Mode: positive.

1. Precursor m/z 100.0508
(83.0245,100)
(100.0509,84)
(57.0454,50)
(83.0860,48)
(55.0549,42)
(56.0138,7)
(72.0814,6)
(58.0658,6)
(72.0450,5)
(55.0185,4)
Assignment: Ion formula probably C3H6N3O+. Estimated probability 0.80. RT = 679 s

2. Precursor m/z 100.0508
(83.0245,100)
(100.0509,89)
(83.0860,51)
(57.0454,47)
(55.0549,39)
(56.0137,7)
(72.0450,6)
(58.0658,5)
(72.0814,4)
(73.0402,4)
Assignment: Ion formula probably C3H6N3O+. Estimated probability 0.80. RT = 652 s

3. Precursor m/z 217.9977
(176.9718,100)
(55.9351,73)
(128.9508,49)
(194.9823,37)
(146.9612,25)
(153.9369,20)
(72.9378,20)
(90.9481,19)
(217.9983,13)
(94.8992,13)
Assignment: Likely inorganic or metal-containing ion. Estimated probability 0.80. RT = 641 s

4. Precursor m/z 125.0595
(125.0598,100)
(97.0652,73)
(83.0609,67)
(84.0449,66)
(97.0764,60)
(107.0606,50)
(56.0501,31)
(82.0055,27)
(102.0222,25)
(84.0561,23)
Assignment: Ion formula probably C7H9O2+. RT = 663 s

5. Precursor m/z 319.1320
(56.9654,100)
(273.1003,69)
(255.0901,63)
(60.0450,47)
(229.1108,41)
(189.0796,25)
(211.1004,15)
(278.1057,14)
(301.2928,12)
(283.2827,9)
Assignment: Likely calcium adduct ion: CaC15H23N2O3+. Estimated probability 0.73. RT = 663 s

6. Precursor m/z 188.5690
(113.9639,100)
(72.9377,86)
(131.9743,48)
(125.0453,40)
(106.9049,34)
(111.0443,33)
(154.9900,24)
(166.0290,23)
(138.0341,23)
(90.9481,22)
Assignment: Unknown. RT = 662 s

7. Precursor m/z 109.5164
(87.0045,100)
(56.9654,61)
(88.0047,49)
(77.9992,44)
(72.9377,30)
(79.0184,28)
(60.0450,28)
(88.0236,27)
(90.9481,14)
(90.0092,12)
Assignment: Unassigned. RT = 654 s

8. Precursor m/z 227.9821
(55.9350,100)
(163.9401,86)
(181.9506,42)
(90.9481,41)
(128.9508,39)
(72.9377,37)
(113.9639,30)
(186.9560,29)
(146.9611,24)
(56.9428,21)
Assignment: Likely inorganic or metal-containing ion. Estimated probability 0.80. RT = 675 s

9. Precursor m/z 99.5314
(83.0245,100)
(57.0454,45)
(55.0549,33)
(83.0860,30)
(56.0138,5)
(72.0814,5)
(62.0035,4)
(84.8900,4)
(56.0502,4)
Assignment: No annotation. RT = 634 s

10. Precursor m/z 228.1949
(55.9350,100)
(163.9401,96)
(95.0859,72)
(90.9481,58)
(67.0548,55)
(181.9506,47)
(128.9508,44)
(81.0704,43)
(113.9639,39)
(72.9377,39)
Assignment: Ion formula probably C13H26NO2+. Some main peaks are unassigned, so the spectrum may be mixed. RT = 650 s

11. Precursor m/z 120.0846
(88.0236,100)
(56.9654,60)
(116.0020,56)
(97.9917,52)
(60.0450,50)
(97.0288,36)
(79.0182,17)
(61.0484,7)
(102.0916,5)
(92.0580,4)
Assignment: Unassigned. RT = 648 s

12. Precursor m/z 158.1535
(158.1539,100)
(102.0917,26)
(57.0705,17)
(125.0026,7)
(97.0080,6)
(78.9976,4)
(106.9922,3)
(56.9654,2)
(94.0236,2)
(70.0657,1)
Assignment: C9H20NO+; most likely C9H19NO as [M+H]+. No structure assigned. Estimated probability 0.88. RT = 674 s

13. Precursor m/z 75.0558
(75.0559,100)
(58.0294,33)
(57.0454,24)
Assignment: Ion formula probably C2H7N2O+. Estimated probability 0.72. RT = 634 s.
Ranked candidates for C2H6N2O [M+H]+: Acethydrazide, CC(=O)NN, p=0.07 | 3-aminoaziridin-2-ol, NC1NC1O, p=0.03 | none of these, p=0.90

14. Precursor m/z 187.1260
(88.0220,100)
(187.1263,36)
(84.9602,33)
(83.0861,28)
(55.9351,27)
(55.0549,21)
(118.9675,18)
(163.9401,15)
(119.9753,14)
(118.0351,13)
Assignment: Ion formula probably C9H19N2S+. This ion alone may not settle the call. RT = 634 s

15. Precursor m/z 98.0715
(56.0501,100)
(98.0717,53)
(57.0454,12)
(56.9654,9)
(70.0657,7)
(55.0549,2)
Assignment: C4H8N3+; most likely C4H7N3 as [M+H]+. No structure assigned. Estimated probability 0.90. RT = 678 s

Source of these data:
Source: Arabidopsis thaliana
Acquired on: Q Exactive
Preparation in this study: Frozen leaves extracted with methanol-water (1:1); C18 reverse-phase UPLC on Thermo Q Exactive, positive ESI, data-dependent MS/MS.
This injection: treatment: wounding; method: C18 reverse phase, positive ESI, Q Exactive; setting: ambient light; material: leaves; extract: methanol-water (1:1); time: 0 h after wounding; genotype: wild type (Col)
Title: Athaliana WT mutant 0-6h positive mode
